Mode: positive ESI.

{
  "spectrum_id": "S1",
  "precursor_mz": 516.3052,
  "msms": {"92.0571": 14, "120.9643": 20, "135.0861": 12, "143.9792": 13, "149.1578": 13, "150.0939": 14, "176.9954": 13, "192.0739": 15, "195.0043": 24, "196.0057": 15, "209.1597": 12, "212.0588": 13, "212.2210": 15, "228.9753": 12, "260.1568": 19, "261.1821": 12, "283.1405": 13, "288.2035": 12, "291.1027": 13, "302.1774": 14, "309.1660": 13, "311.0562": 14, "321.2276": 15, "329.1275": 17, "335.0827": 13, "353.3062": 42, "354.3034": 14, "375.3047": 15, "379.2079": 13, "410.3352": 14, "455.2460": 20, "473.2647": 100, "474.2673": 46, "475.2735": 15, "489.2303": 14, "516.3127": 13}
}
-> Tentatively the lipid LPE 19:1 (C24H48NO7P, [M+Na]+). Eluted at 438 s.

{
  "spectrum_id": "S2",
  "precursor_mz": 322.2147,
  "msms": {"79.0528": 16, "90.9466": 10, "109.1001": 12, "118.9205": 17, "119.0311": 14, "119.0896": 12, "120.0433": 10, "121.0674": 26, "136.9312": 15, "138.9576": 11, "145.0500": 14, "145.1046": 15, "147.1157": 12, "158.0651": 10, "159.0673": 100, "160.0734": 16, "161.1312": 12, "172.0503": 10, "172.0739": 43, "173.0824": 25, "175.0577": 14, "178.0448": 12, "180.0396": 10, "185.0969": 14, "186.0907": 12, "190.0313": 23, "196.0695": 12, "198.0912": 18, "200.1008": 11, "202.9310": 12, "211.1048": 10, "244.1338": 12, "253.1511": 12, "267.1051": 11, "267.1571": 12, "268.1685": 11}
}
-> Tentative composition C20H29NNaO+. Eluted at 390 s.

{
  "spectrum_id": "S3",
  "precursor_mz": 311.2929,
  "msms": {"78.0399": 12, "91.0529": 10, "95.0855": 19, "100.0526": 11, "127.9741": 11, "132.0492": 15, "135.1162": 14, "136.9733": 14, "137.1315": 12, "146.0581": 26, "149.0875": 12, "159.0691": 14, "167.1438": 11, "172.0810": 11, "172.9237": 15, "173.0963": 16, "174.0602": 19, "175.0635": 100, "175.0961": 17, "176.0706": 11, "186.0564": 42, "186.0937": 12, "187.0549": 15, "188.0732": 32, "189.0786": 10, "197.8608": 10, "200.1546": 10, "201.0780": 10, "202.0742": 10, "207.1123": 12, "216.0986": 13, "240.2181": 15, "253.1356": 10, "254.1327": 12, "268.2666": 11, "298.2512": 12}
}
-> Fragments with one fitting formula: 167.1438 C11H19O+, 95.0855 C7H11+. Eluted at 534 s.

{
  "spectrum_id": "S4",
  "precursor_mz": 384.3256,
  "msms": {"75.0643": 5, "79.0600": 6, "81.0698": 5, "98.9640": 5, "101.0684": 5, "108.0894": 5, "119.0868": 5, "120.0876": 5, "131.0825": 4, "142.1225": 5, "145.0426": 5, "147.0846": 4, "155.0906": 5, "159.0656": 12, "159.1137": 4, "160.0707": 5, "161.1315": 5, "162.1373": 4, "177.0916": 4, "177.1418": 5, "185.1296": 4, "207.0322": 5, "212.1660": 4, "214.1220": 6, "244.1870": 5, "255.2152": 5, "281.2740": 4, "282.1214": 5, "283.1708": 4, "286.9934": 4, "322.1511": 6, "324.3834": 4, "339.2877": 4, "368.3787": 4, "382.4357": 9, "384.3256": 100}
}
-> Tentative composition C26H42NO+. A better scan would help confirm this. Eluted at 571 s.

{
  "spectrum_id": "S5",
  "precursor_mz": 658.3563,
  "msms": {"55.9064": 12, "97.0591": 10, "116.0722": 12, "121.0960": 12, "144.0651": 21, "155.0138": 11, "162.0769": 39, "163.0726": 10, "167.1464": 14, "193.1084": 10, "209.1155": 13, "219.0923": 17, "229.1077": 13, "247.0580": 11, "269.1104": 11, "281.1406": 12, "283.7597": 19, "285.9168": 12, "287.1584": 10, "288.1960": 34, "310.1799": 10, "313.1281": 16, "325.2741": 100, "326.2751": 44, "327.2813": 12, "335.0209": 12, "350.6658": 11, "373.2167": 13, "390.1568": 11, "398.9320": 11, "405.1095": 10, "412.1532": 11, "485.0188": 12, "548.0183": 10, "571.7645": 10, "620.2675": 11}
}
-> Fragments with one fitting formula: 144.0651 C6H10NO3+, 121.0960 C4H13N2O2+. Eluted at 376 s.

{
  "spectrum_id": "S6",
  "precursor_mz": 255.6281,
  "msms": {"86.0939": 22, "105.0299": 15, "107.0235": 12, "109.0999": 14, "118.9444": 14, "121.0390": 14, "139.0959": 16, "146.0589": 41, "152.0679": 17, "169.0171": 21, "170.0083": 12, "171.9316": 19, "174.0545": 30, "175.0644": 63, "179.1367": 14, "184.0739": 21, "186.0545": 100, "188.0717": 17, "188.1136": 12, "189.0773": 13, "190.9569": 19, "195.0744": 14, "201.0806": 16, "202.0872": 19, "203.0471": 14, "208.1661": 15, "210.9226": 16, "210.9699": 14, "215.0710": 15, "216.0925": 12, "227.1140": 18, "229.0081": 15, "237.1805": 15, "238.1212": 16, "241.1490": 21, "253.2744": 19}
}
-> No annotation. Eluted at 407 s.

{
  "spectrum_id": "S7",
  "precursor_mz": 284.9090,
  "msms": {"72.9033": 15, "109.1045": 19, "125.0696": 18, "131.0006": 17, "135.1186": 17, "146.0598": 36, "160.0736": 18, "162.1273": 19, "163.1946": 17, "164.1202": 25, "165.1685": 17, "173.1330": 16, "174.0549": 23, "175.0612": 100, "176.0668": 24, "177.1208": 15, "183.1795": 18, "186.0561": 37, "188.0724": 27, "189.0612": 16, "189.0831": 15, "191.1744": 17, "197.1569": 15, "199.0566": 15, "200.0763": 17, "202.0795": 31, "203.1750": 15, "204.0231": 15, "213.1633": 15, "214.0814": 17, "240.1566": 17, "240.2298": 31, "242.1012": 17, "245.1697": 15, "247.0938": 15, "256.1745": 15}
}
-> No annotation. Eluted at 752 s.

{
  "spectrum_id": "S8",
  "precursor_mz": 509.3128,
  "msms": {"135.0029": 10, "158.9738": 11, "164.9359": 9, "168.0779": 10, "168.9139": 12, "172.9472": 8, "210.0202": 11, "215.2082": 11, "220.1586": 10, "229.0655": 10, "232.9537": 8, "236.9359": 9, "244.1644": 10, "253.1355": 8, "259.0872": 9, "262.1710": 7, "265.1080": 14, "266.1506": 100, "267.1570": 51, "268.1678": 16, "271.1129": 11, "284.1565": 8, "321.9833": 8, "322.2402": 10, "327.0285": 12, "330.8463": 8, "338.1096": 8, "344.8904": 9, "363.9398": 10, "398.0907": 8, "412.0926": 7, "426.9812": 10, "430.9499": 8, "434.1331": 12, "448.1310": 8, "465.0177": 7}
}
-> Tentative composition C32H42N2NaO2+. Another ion of the same compound would help confirm this. Eluted at 324 s.
Annotated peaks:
271.1129 C20H15O+
267.1570 C16H22NNaO+•
266.1506 C16H21NNaO+
259.0872 C17H11N2O+
229.0655 C17H9O+
168.0779 C10H11NNa+

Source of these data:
Organism: Pseudomonas aeruginosa
Acquired on: maXis
Treatment: no bicarbonate (control)
Strain: PACF09
Data set: Bicarbonate and Pseudomonas 3D
MassIVE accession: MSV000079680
